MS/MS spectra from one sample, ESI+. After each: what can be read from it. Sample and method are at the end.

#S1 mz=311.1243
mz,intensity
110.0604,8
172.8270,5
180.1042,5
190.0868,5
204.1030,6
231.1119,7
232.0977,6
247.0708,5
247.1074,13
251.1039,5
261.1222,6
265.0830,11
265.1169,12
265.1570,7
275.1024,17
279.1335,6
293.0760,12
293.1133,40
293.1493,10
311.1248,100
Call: Ion C14H19N2O6+, likely [M+H]+ of C14H18N2O6; structure open. Retention 1.0 min.

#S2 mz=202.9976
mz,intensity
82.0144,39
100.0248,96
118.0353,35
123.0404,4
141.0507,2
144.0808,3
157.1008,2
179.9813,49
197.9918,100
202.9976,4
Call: Reads as magnesium adduct ion (MgC4H7N2O4S+). Confidence 0.50. Retention 1.0 min.

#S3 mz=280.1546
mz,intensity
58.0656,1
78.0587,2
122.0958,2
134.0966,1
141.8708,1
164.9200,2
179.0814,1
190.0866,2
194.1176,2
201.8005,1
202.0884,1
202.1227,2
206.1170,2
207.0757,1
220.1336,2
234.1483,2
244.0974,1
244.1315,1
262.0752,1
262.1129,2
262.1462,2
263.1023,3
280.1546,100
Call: Best ion formula, uncertain: C15H22NO4+. Retention 1.0 min.

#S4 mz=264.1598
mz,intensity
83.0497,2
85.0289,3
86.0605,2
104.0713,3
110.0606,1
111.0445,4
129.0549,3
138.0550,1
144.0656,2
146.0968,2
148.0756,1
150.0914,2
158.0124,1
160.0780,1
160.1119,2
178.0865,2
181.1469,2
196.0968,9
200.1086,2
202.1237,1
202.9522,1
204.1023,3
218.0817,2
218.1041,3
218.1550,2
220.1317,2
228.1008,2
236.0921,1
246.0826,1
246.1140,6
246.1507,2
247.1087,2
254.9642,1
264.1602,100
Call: Ion C15H22NO3+, likely [M+H]+ of C15H21NO3; structure open. Confidence 0.83. Retention 1.0 min.
Ranked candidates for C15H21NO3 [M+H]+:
  6-oxo-6-(4-propylanilino)hexanoic acid, CCCc1ccc(NC(=O)CCCCC(=O)O)cc1 0.08
  6-oxo-6-(4-propan-2-ylanilino)hexanoic acid, CC(C)c1ccc(NC(=O)CCCCC(=O)O)cc1 0.06
  something else 0.86
Peak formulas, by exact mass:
  m/z 83.0497 C5H7O+
  m/z 85.0289 C4H5O2+
  m/z 86.0605 C4H8NO+
  m/z 104.0713 C4H10NO2+
  m/z 110.0606 C6H8NO+
  m/z 111.0445 C6H7O2+
  m/z 129.0549 C6H9O3+
  m/z 138.0550 C7H8NO2+
  m/z 144.0656 C6H10NO3+
  m/z 146.0968 C10H12N+
  m/z 148.0756 C9H10NO+
  m/z 150.0914 C9H12NO+
  m/z 160.1119 C11H14N+
  m/z 178.0865 C10H12NO2+
  m/z 196.0968 C10H14NO3+
  m/z 200.1086 C13H14NO+
  m/z 202.1237 C13H16NO+
  m/z 204.1023 C12H14NO2+
  m/z 218.1550 C14H20NO+
  m/z 264.1602 C15H22NO3+ precursor

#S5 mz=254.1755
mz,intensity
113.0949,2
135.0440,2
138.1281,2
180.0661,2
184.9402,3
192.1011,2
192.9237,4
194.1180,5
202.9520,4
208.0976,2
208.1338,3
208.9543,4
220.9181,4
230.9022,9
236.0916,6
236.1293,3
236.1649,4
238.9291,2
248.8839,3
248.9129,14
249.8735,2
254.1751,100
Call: Best ion formula, uncertain: C14H24NO3+. This scan alone may not settle the call. Retention 1.0 min.

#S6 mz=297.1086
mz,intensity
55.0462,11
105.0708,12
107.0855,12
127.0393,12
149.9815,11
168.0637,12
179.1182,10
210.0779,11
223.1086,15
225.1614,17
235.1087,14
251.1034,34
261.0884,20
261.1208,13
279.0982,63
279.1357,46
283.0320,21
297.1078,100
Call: Best ion formula, uncertain: C13H17N2O6+. This scan alone may not settle the call. Confidence 0.88. Retention 1.0 min.
Peak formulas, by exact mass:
  m/z 105.0708 C8H9+
  m/z 107.0855 C8H11+
  m/z 127.0393 C6H7O3+
  m/z 179.1182 C10H15N2O+
  m/z 223.1086 C11H15N2O3+
  m/z 235.1087 C12H15N2O3+
  m/z 251.1034 C12H15N2O4+
  m/z 261.0884 C13H13N2O4+
  m/z 279.0982 C13H15N2O5+
  m/z 297.1078 C13H17N2O6+ precursor

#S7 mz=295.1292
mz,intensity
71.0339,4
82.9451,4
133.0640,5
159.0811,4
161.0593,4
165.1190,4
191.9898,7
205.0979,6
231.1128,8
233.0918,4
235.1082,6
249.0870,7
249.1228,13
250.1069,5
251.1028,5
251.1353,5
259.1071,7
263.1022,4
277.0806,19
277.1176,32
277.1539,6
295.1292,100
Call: Ion formula C14H19N2O5+; adduct and structure open. This scan alone may not settle the call. Retention 1.1 min.

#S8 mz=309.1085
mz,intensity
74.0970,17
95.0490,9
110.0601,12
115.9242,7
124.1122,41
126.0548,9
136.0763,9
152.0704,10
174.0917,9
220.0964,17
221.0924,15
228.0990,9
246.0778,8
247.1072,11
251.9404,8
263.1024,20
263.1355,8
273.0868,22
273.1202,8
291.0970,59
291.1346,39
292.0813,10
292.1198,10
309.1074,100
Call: Ion C14H17N2O6+, likely [M+H]+ of C14H16N2O6; structure open. Retention 1.1 min.

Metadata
Source given for the study: environmental samples
Instrument: Q Exactive HF
Preparation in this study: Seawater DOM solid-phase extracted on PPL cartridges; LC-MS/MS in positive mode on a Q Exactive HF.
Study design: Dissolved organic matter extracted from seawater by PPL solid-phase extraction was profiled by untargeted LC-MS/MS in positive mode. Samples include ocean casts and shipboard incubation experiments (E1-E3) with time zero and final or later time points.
Sample metadata: method: LC-MS/MS positive mode, Q Exactive HF; extract: PPL solid-phase extraction; setting: incubation experiment E2; material: seawater dissolved organic matter
Dataset: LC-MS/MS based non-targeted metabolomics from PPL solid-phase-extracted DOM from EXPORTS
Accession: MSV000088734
